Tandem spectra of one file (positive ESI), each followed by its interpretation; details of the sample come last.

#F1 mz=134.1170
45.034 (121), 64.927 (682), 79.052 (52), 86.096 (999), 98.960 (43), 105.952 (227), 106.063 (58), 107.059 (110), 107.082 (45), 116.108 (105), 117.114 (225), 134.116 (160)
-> Likely formula C6H15NO2 ([M+H]+, ion C6H16NO2+). This scan alone may not settle the call. Estimated probability 0.89. RT 108.8 min.
Annotated peaks: m/z 45.034 C2H5O+ (C4H11NO lost) | m/z 86.096 C5H12N+ (CH4O2 lost) | m/z 134.116 C6H16NO2+ precursor

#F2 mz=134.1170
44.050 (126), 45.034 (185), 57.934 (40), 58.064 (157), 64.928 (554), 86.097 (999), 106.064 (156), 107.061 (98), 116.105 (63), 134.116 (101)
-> Likely formula C6H15NO2 ([M+H]+, ion C6H16NO2+). Estimated probability 0.89. RT 110.1 min.
Annotated peaks: m/z 44.050 C2H6N+ (C4H10O2 lost) | m/z 45.034 C2H5O+ (C4H11NO lost) | m/z 58.064 C3H8N+ (C3H8O2 lost) | m/z 86.097 C5H12N+ (CH4O2 lost) | m/z 134.116 C6H16NO2+ precursor

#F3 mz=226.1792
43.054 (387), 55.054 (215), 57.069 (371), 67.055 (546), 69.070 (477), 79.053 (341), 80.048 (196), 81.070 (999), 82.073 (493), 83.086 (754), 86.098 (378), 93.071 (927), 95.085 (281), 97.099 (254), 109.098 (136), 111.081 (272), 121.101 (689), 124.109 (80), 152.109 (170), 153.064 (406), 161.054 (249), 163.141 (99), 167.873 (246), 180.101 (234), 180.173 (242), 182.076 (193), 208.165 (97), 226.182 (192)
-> Likely formula C13H23NO2 ([M+H]+, ion C13H24NO2+). Estimated probability 0.82. RT 110.3 min.
Annotated peaks: m/z 43.054 C3H7+ | m/z 55.054 C4H7+ | m/z 57.069 C4H9+ | m/z 67.055 C5H7+ | m/z 69.070 C5H9+ | m/z 79.053 C6H7+ | m/z 81.070 C6H9+ | m/z 83.086 C6H11+ | m/z 93.071 C7H9+ | m/z 95.085 C7H11+ | m/z 111.081 C7H11O+ | m/z 121.101 C9H13+ | m/z 180.173 C12H22N+ (CH2O2 lost) | m/z 226.182 C13H24NO2+ precursor

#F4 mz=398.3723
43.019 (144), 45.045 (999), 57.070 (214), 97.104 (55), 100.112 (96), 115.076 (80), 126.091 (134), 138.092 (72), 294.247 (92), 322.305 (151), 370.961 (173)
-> Candidate ion formulas, none certain: C23H48N3O2+ (score 0.46, explains 60%). Low-mass fragments fit 138.092 C8H12NO+, 115.076 C6H11O2+, 100.112 C6H14N+, 57.070 C4H9+, 43.019 C2H3O+. RT 110.7 min.

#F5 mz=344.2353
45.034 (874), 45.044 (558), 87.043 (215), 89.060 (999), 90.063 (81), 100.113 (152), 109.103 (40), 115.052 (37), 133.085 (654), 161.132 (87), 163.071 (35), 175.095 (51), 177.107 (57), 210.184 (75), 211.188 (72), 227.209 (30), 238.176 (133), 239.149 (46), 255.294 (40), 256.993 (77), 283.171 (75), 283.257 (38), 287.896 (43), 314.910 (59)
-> Low-mass fragments fit 100.113 C6H14N+, 89.060 C4H9O2+, 87.043 C4H7O2+, 45.034 C2H5O+. Possible markers: 89.060 (polyethylene glycol unit). RT 111.6 min.

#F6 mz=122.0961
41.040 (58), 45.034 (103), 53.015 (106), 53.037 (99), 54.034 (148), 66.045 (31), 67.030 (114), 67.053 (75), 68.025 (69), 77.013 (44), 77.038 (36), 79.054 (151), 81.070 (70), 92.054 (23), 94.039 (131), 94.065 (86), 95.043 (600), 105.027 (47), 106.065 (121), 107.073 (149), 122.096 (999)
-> Likely formula C8H11N ([M+H]+, ion C8H12N+). RT 112.1 min.

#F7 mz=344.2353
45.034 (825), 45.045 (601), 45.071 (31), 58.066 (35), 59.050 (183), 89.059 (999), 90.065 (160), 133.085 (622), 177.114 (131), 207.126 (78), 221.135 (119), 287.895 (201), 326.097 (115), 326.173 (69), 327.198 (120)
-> Low-mass fragments fit 89.059 C4H9O2+, 59.050 C3H7O+, 45.034 C2H5O+. Possible markers: 89.059 (polyethylene glycol unit). RT 112.2 min.

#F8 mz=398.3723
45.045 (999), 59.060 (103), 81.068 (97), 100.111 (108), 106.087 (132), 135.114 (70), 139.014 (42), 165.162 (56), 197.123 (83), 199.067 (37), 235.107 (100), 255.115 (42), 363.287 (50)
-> Candidate ion formulas, none certain: C23H48N3O2+ (score 0.22, explains 43%). Low-mass fragments fit 106.087 C4H12NO2+, 100.111 C6H14N+, 59.060 C2H7N2+. RT 112.6 min.

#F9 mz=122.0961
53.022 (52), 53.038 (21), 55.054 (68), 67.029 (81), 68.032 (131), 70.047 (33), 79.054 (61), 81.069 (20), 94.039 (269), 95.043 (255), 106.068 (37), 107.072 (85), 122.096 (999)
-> Likely formula C8H11N ([M+H]+, ion C8H12N+). RT 114.0 min.

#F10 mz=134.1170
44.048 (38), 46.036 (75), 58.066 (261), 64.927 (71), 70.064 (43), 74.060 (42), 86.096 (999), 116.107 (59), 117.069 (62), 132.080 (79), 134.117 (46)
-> Likely formula C6H15NO2 ([M+H]+, ion C6H16NO2+). Estimated probability 0.88. RT 114.5 min.
Annotated peaks: m/z 58.066 C3H8N+ (C3H8O2 lost) | m/z 70.064 C4H8N+ (C2H8O2 lost) | m/z 74.060 C3H8NO+ (C3H8O lost) | m/z 86.096 C5H12N+ (CH4O2 lost) | m/z 116.107 C6H14NO+ (H2O lost) | m/z 134.117 C6H16NO2+ precursor

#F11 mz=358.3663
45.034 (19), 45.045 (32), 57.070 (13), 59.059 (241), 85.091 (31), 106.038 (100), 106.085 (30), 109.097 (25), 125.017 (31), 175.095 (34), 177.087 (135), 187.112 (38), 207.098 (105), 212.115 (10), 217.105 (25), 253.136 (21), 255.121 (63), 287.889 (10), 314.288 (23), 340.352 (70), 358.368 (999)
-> Low-mass fragments fit 59.059 C2H7N2+, 57.070 C4H9+, 45.034 C2H5O+. RT 114.6 min.

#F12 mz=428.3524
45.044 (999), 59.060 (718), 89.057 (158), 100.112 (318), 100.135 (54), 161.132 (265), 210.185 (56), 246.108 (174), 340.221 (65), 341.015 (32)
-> Low-mass fragments fit 161.132 C12H17+, 100.112 C6H14N+, 59.060 C2H7N2+. RT 115.2 min.

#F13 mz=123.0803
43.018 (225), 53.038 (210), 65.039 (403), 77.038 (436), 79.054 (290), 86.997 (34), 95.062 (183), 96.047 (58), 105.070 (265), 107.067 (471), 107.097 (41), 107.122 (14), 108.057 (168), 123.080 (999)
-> Likely formula C8H10O ([M+H]+, ion C8H11O+). Estimated probability 0.91. RT 116.6 min.
Annotated peaks: m/z 43.018 C2H3O+ (C6H8 lost) | m/z 53.038 C4H5+ (C4H6O lost) | m/z 65.039 C5H5+ (C3H6O lost) | m/z 77.038 C6H5+ (C2H6O lost) | m/z 79.054 C6H7+ (C2H4O lost) | m/z 105.070 C8H9+ (H2O lost) | m/z 123.080 C8H11O+ precursor

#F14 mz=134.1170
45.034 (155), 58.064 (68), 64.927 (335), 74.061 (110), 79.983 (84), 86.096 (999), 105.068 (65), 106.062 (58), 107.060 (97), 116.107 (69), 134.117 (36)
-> Ion formula probably C6H16NO2+. This spectrum alone may not be enough to confirm it. Estimated probability 0.84. RT 116.9 min.
Annotated peaks: m/z 45.034 C2H5O+ (C4H11NO lost) | m/z 86.096 C5H12N+ (CH4O2 lost) | m/z 116.107 C6H14NO+ (H2O lost) | m/z 134.117 C6H16NO2+ precursor

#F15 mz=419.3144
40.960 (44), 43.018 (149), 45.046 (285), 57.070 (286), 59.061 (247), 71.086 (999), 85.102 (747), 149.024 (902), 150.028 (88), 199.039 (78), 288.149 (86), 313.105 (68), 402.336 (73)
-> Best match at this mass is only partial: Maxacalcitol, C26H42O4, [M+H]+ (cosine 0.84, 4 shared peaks). Low-mass fragments fit 85.102 C6H13+, 71.086 C5H11+, 59.061 C2H7N2+, 57.070 C4H9+, 43.018 C2H3O+. RT 117.0 min.

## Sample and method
Sample origin: Homo sapiens
Mass spectrometer: 6545 Q-TOF LC/MS
Title: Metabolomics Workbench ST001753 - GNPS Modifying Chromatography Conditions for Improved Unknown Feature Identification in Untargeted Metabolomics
Tags: GNPS
